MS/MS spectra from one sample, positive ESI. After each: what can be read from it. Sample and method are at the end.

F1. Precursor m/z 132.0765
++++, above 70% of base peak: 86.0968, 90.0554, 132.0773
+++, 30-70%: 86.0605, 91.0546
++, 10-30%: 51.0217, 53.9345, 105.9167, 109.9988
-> Ion formula C4H10N3O2+; adduct and structure open. A better scan would help confirm this. tR 9.8 min. Energy setting: 35.

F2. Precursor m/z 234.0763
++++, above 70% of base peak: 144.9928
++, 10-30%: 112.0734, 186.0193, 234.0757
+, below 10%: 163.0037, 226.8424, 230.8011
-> Peaks explained: 144.9928 C3H6NaO3S+, 112.0734 C4H11NNaO+. Tentatively C[N+](C)(CCO)CCCS(=O)(=O)[O-] (C7H17NO4S, [M+Na]+). Class: Organic sulfonic acids and derivatives. Confidence 0.53. tR 9.9 min. Energy setting: 35.
Candidates for C7H17NO4S [M+Na]+, with the chance of each: C[N+](C)(CCO)CCCS(=O)(=O)[O-], p=0.53 | none of these, p=0.47

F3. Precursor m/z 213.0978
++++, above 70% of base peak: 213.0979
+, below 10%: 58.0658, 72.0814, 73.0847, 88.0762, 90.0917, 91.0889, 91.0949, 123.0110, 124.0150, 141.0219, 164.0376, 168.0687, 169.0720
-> Ion formula C7H18NO4S+; adduct and structure open. Class: Organic sulfonic acids and derivatives. What was isolated is the M+1 isotope of that ion. Confidence 0.98. tR 9.9 min. Energy setting: 35.

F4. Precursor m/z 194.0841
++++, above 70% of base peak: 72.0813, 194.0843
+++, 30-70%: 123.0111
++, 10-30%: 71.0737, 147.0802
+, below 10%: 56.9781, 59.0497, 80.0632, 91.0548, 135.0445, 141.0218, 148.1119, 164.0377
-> Assigned ions: 164.0377 C5H10NO3S+, 123.0111 C3H7O3S+, 72.0813 C4H10N+. Ion formula probably C7H16NO3S+. Confidence 0.77. tR 10.0 min. Energy setting: 35.

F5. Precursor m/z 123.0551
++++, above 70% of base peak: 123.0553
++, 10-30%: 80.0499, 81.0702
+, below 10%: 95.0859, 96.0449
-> Precursor loses HCN to 96.0449, HNCO to 80.0499. Fragment formulas: 96.0449 C5H6NO+, 80.0499 C5H6N+. Ion formula C6H7N2O+; adduct and structure open. tR 10.0 min. Energy setting: 35.

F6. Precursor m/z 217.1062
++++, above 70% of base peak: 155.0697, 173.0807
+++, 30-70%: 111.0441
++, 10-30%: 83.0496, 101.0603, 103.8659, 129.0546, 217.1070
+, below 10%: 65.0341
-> Peaks explained: 173.0807 C8H13O4+, 155.0697 C8H11O3+, 111.0441 C6H7O2+, 83.0496 C5H7O+. [M+H]+ of C10H16O5; a weak lead is Lactone G (AA-DEG), O=C1CCCCC(=O)OCCOCCO1 or something close to it. Confidence 0.61. tR 10.1 min. Energy setting: 35.
Candidates for C10H16O5 [M+H]+, with the chance of each: Lactone G (AA-DEG), O=C1CCCCC(=O)OCCOCCO1, p=0.30 | none of these, p=0.70

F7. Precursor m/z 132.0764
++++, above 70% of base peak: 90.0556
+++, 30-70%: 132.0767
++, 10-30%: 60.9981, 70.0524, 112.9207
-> Ion C4H10N3O2+, likely [M+H]+ of C4H9N3O2; structure open. Class: Carboxylic acids and derivatives. Confidence 0.77. tR 10.2 min. Energy setting: 35.
Candidates for C4H9N3O2 [M+H]+, with the chance of each: Creatine, CN(CC(=O)O)C(=N)N, p=0.38 | 2-carbamimidamidopropanoic acid, CC(NC(=N)N)C(=O)O, p=0.06 | 2-(hydrazinylmethylideneamino)propanoic acid, CC(N=CNN)C(=O)O, p=0.04 | none of these, p=0.52

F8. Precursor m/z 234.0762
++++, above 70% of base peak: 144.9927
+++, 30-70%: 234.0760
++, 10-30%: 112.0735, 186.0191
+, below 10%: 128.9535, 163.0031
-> Peaks explained: 144.9927 C3H6NaO3S+, 112.0735 C4H11NNaO+. Tentatively C[N+](C)(CCO)CCCS(=O)(=O)[O-] (C7H17NO4S, [M+Na]+). Class: Organic sulfonic acids and derivatives. Confidence 0.53. tR 10.3 min. Energy setting: 35.
Candidates for C7H17NO4S [M+Na]+, with the chance of each: C[N+](C)(CCO)CCCS(=O)(=O)[O-], p=0.53 | none of these, p=0.47

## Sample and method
Organism: Mus musculus
Instrument: Thermo Q Exactive Orbitrap
Sample: material: placenta; genotype: Akita (diabetic dam); method: HILIC, polarity switching, 13C-glucose tracing; chromatography: HILIC; SeQuant ZIC-HILIC (150 x 2.1mm,5um)
Study: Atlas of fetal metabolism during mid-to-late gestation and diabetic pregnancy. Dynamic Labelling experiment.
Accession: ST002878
